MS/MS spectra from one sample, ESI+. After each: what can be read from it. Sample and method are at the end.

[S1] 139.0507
93.0451 = 100% [C5H5N2+ (loss of CH2O2)]
84.9589 = 35%
121.0400 = 27% [C6H5N2O+ (loss of H2O)]
139.0531 = 18%
95.0616 = 15%
110.0322 = 13%
121.0151 = 8%
136.0771 = 8%
122.0469 = 7%
97.0297 = 7%
105.0388 = 7%
79.0395 = 6%
93.0040 = 6%
94.0150 = 6%
94.0525 = 5%
ID: Likely Urocanic acid, O=C(O)C=Cc1cnc[nH]1 (C6H6N2O2, [M+H]+). This scan alone may not settle the call. (p = 0.74). tR 0.4 min.
Ranked candidates for C6H6N2O2 [M+H]+: Urocanic acid, O=C(O)C=Cc1cnc[nH]1 74% | 2-(1H-pyrimidin-6-ylidene)acetic acid, O=C(O)C=C1C=CN=CN1 5% | none of these 21%

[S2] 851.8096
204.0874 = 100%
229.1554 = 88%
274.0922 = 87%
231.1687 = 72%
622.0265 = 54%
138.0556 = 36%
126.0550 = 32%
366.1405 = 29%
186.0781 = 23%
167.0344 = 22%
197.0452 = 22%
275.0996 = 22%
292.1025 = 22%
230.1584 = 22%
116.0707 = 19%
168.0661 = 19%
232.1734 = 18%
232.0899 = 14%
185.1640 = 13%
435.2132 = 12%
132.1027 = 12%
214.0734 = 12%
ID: Small ions: 168.0661 C8H10NO3+, 138.0556 C7H8NO2+, 132.1027 C6H14NO2+, 116.0707 C5H10NO2+. tR 1.1 min.

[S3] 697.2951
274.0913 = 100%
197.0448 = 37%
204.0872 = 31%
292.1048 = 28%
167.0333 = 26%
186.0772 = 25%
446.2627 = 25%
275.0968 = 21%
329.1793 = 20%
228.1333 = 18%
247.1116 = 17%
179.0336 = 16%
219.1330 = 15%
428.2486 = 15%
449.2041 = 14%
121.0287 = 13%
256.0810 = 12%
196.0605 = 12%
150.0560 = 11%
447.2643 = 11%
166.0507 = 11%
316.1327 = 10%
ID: No confident match or formula. tR 1.6 min.

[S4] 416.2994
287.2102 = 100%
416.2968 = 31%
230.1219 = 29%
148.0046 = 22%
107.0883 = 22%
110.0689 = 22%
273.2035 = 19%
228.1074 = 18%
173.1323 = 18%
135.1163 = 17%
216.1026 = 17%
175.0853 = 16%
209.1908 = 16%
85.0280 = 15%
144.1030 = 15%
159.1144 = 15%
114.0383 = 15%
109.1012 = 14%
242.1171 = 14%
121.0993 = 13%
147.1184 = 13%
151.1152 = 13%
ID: Ion formula probably C22H42NO6+. This scan alone may not settle the call. tR 2.5 min.

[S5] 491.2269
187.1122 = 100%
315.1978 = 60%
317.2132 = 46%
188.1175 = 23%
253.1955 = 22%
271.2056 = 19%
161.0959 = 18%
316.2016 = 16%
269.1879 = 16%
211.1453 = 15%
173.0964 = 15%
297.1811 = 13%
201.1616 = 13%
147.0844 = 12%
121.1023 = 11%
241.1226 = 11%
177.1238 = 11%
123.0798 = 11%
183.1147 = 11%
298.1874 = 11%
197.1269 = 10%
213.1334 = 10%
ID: Composition C26H35O9+; not identified further. This scan alone may not settle the call. tR 2.7 min.

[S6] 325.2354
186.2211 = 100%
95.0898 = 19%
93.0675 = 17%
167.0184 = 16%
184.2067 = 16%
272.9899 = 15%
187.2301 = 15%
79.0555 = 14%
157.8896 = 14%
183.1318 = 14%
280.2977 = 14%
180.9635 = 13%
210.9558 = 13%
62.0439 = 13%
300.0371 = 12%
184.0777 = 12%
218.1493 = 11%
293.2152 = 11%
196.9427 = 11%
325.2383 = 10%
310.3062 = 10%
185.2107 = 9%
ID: Composition C19H33O4+; not identified further. This scan alone may not settle the call. Much of the strong signal is not assigned to this ion. tR 4.5 min.

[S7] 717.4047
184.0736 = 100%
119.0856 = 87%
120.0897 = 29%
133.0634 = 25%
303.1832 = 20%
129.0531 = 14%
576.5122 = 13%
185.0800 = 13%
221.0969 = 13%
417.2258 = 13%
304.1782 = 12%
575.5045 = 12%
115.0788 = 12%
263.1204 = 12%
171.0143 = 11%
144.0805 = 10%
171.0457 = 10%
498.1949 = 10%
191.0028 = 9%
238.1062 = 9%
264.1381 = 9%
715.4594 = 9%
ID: Small ions: 144.0805 C10H10N+, 119.0856 C9H11+. tR 6.8 min.

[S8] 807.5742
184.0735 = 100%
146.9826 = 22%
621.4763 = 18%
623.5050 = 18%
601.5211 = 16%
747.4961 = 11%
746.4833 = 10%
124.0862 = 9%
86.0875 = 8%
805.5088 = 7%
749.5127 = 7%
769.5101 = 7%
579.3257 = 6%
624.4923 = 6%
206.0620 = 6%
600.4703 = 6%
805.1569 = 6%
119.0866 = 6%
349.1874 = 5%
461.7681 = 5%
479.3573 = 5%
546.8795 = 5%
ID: A weak lead: PC 38:6, C46H80NO8P, [M+H]+. What was isolated is the M+1 isotope of that ion. (p = 0.60). tR 7.1 min.

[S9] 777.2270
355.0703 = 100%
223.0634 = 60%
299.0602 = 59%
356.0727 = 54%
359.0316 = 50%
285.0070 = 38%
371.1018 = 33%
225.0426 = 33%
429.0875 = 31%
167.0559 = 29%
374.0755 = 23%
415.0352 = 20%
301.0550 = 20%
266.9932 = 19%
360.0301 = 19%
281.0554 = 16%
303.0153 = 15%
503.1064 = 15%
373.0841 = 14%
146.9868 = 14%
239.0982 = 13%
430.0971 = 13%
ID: Reads as siloxane background ion. (p = 0.95). tR 7.4 min.

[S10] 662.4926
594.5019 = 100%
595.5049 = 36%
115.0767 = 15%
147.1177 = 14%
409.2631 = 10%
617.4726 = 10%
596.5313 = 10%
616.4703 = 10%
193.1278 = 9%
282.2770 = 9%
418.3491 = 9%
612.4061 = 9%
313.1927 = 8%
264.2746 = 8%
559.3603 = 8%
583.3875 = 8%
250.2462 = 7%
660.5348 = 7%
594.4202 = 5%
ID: Precursor loses CH3NO to 617.4726. Small ions: 147.1177 C11H15+. tR 7.7 min.

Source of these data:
Organism or sample type: Mus musculus
MS platform: impact
This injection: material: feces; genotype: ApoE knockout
Title: ApoE-Knockout Mice Hypoxia Antibiotics
MassIVE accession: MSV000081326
